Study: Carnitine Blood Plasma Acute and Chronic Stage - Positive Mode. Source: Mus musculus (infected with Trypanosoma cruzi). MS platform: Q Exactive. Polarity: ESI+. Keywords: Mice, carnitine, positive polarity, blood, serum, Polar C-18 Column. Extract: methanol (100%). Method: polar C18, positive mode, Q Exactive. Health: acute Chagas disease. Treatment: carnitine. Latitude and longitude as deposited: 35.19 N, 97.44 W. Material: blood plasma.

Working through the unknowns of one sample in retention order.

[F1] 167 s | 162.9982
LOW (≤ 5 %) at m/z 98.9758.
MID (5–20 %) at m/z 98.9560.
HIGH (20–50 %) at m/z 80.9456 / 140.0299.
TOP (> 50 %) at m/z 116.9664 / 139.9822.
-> Likely inorganic or metal-containing ion. A better scan would help confirm this.

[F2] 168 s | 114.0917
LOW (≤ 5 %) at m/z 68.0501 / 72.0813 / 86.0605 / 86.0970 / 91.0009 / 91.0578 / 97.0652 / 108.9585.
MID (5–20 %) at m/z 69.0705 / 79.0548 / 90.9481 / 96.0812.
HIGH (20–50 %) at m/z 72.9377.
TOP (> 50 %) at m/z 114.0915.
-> C6H12NO+; most likely C6H11NO as [M+H]+. No structure assigned.
Ranked candidates: Caprolactam, OC1=NCCCCC1 as [M+H]+ 0.12 | Aminocaproic acid, NCCCCCC(=O)O as [M+H-H2O]+ 0.04 | Leucine, CC(C)CC(N)C(=O)O as [M+H-H2O]+ 0.04 | 3-iminohexan-2-one, CCCC(=N)C(C)=O as [M+H]+ 0.03 | something else 0.77
Assigned peaks: 68.0501: C4H6N+ (loss of C2H6O) | 69.0705: C5H9+ (loss of CH3NO) | 72.0813: C4H10N+ (loss of C2H2O) | 79.0548: C6H7+ (loss of H2O + NH3) | 86.0605: C4H8NO+ (loss of C2H4) | 86.0970: C5H12N+ (loss of CO) | 96.0812: C6H10N+ (loss of H2O) | 97.0652: C6H9O+ (loss of NH3) | 114.0915: precursor

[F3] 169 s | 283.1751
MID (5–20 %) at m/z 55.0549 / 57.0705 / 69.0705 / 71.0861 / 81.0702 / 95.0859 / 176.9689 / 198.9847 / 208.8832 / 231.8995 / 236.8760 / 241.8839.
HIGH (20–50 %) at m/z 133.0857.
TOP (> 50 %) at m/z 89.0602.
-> Tentatively Hexaethylene glycol, OCCOCCOCCOCCOCCOCCO (C12H26O7, [M+H]+).
Ranked candidates for C12H26O7 [M+H]+: Hexaethylene glycol, OCCOCCOCCOCCOCCOCCO 0.58 | something else 0.42
Assigned peaks: 55.0549: C4H7+ | 57.0705: C4H9+ | 69.0705: C5H9+ | 71.0861: C5H11+ | 81.0702: C6H9+ | 89.0602: C4H9O2+ (loss of C8H18O5) | 95.0859: C7H11+ (loss of C5H16O7) | 133.0857: C6H13O3+ (loss of C6H14O4)

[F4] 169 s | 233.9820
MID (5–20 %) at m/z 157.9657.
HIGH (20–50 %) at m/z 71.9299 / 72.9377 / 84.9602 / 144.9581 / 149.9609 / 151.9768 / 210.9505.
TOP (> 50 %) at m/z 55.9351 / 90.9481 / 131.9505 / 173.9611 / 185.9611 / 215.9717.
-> Likely inorganic or metal-containing ion.

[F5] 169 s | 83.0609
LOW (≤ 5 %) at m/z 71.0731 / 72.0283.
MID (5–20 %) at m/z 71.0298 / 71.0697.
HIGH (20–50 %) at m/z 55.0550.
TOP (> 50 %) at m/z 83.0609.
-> C4H7N2+; most likely C4H6N2 as [M+H]+. No structure assigned.

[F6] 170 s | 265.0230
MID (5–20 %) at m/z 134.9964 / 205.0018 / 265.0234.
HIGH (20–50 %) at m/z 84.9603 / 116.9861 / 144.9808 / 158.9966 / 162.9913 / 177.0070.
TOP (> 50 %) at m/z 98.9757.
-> Reads as calcium adduct ion (CaC7H13O8+).

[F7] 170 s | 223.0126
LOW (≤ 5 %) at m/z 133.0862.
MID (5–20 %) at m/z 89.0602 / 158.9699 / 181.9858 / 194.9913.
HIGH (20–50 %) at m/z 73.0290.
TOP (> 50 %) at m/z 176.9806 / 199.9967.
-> By mass alone: 73.0290 C3H5O2+. No formula scored well. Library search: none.

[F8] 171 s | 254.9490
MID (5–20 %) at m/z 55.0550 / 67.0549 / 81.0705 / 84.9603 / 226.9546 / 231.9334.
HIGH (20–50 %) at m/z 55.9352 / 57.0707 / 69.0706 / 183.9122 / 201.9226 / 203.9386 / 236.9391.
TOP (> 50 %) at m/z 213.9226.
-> Reads as iron adduct ion (FeC7H6N3O2Cl+).

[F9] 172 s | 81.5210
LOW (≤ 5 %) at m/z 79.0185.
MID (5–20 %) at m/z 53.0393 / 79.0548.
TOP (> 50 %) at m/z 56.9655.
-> No formula scored well. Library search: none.

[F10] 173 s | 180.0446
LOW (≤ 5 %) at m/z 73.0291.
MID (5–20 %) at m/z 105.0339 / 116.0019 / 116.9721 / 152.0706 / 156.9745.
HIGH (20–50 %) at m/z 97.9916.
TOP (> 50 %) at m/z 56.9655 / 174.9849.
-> Reads as calcium adduct ion (CaC6H10N3O+).

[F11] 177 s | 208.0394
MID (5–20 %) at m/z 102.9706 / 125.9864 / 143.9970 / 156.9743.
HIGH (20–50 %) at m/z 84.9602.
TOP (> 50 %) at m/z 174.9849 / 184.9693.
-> Likely inorganic or metal-containing ion.

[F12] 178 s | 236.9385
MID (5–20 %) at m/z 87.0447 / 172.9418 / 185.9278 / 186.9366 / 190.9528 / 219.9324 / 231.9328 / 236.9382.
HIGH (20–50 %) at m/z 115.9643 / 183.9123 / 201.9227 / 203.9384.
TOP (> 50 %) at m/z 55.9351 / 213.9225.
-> Likely inorganic or metal-containing ion.

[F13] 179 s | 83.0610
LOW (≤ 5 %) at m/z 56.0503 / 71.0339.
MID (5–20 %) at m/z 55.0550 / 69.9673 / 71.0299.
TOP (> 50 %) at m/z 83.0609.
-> Tentative composition C4H7N2+.

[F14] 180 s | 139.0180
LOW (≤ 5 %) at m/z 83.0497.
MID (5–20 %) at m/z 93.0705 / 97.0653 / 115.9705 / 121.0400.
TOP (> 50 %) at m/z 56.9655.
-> Reads as calcium adduct ion (CaC4H7N2O+). A better scan would help confirm this.

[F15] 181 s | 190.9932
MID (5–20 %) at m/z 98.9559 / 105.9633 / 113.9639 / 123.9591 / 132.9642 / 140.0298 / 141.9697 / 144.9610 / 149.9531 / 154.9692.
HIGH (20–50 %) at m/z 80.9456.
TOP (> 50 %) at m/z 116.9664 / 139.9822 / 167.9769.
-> Likely inorganic or metal-containing ion.

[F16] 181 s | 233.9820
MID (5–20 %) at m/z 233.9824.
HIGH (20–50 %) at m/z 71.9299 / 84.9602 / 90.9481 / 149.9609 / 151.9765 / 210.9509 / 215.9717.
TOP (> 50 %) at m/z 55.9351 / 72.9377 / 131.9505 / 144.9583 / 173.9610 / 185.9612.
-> Likely inorganic or metal-containing ion.

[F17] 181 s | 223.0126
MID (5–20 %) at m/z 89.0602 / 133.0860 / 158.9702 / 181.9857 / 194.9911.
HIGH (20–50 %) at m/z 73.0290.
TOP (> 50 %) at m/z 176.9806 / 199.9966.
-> Likely metal adduct ion.

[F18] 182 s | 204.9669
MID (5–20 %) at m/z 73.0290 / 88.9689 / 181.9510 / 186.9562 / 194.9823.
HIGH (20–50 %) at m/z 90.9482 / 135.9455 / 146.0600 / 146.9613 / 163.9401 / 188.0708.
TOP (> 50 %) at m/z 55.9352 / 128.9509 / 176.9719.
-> Likely inorganic or metal-containing ion.

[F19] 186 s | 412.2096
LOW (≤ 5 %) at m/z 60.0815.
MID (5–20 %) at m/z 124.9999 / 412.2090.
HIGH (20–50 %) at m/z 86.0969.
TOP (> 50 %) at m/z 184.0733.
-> Tentatively the lipid LPC 9:1;O (C17H34NO8P, [M+H]+).
Assigned peaks: 60.0815: C3H10N+ | 86.0969: C5H12N+ | 124.9999: C2H6O4P+ | 184.0733: C5H15NO4P+ | 412.2090: precursor

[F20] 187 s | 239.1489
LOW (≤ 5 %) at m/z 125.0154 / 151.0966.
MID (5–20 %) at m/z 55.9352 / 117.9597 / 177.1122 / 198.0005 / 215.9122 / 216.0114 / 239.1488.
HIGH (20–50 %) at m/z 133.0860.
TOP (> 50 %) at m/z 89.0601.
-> [M+H]+ of C10H22O6, probably pentaethylene glycol, OCCOCCOCCOCCOCCO.
Ranked candidates for C10H22O6 [M+H]+: pentaethylene glycol, OCCOCCOCCOCCOCCO 0.80 | something else 0.20
Assigned peaks: 89.0601: C4H9O2+ from *CCOCCO | 133.0860: C6H13O3+ from *CCOCCOCCO | 151.0966: C6H15O4+ from *OCCOCCOCCO | 177.1122: C8H17O4+ from *CCOCCOCCOCCO | 239.1488: precursor

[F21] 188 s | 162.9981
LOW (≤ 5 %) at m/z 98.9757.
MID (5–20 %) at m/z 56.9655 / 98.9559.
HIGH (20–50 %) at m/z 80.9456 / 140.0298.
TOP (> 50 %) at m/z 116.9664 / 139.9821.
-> Likely inorganic or metal-containing ion. A better scan would help confirm this.

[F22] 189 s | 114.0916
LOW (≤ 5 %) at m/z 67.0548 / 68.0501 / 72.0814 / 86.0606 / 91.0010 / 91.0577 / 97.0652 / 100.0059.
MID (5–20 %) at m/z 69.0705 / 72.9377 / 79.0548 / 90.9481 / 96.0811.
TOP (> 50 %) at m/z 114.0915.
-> Tentatively Caprolactam, OC1=NCCCCC1 (C6H11NO, [M+H]+).
Ranked candidates: Caprolactam, OC1=NCCCCC1 as [M+H]+ 0.67 | Aminocaproic acid, NCCCCCC(=O)O as [M+H-H2O]+ 0.04 | something else 0.29
Assigned peaks: 67.0548: C5H7+ (loss of CH5NO) | 68.0501: C4H6N+ (loss of C2H6O) | 69.0705: C5H9+ (loss of CH3NO) | 72.0814: C4H10N+ (loss of C2H2O) | 79.0548: C6H7+ (loss of H2O + NH3) | 86.0606: C4H8NO+ (loss of C2H4) | 96.0811: C6H10N+ (loss of H2O) | 97.0652: C6H9O+ (loss of NH3) | 114.0915: precursor

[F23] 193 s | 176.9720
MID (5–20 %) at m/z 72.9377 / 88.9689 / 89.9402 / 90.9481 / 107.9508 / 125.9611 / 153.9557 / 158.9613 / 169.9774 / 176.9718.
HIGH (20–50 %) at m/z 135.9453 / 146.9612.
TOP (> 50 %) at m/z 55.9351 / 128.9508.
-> Likely inorganic or metal-containing ion.

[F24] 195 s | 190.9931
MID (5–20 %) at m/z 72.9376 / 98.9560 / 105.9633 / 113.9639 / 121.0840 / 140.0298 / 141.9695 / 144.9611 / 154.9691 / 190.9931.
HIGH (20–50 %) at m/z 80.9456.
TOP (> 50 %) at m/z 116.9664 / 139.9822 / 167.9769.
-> Likely inorganic or metal-containing ion.

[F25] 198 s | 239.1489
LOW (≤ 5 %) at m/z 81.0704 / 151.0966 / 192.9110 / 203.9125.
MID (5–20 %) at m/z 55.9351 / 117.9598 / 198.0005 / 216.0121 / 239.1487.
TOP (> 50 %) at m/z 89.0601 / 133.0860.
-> [M+H]+ of C10H22O6, probably pentaethylene glycol, OCCOCCOCCOCCOCCO.
Ranked candidates for C10H22O6 [M+H]+: pentaethylene glycol, OCCOCCOCCOCCOCCO 0.81 | something else 0.19
Assigned peaks: 81.0704: C6H9+ (loss of C4H14O6) | 89.0601: C4H9O2+ from *CCOCCO | 133.0860: C6H13O3+ from *CCOCCOCCO | 151.0966: C6H15O4+ from *OCCOCCOCCO | 239.1487: precursor

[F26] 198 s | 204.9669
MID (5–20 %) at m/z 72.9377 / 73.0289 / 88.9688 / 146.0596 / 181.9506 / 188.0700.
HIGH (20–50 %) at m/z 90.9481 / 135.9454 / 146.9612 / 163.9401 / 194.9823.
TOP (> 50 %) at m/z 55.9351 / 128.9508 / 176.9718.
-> Likely inorganic or metal-containing ion.

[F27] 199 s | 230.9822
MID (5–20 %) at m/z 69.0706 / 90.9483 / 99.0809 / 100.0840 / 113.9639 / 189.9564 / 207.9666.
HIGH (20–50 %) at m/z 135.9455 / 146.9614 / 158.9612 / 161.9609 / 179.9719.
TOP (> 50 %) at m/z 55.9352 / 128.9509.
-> Likely inorganic or metal-containing ion.

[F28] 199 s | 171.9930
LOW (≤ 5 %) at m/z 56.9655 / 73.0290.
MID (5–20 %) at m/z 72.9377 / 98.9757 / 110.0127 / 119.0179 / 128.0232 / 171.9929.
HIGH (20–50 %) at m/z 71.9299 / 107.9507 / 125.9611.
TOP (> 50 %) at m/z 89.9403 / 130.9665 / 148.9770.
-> Likely inorganic or metal-containing ion.

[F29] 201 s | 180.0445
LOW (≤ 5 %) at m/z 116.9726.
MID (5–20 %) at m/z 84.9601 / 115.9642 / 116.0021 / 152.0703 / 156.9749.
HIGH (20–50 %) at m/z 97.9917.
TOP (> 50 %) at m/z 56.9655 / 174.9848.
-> Reads as calcium adduct ion (CaC6H10N3O+).
